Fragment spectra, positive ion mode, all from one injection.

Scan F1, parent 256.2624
{"mz_array": [57.069, 69.069, 71.085, 74.059, 84.959, 88.075, 88.952, 102.090, 166.944, 169.932, 256.262], "intensity_array": [19, 4, 8, 5, 10, 20, 4, 10, 3, 3, 100], "ion": ["C4H9+", "C5H9+", "C5H11+", "C3H8NO+", "", "C4H10NO+", "", "C5H12NO+", "", "", "precursor"]}
Assignment: Likely Palmitamide, CCCCCCCCCCCCCCCC(N)=O or a close isomer (C16H33NO, [M+H]+). It comes off at 216 s.
Ranked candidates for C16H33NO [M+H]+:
  Palmitamide, CCCCCCCCCCCCCCCC(N)=O (0.44)
  other (0.56)

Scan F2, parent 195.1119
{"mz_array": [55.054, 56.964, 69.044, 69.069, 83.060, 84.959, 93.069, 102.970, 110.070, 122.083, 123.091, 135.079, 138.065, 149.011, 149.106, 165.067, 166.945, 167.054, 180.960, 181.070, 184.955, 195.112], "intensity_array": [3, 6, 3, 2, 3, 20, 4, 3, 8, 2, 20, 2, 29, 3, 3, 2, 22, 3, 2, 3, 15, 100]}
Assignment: Ion formula C10H15N2O2+; adduct and structure open. Another ion of the same compound would help confirm this. It comes off at 217 s.

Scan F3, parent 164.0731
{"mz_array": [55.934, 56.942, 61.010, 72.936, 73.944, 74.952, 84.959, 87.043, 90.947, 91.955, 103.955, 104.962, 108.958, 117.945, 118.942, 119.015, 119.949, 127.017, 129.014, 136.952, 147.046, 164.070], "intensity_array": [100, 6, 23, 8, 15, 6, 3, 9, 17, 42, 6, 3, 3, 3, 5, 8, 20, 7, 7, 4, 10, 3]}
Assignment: Tentative composition C6H14NO2S+. Much of the strong signal is not assigned to this ion. It comes off at 216 s.

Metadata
Source: Homo sapiens
Mass spectrometer: Orbitrap Fusion Lumos
Preparation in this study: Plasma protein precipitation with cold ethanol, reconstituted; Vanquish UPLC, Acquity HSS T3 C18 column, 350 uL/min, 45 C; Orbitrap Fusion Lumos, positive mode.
This injection: method: C18 HSS T3, positive mode; material: plasma (NIST SRM 1950); extract: cold ethanol protein precipitation
Title: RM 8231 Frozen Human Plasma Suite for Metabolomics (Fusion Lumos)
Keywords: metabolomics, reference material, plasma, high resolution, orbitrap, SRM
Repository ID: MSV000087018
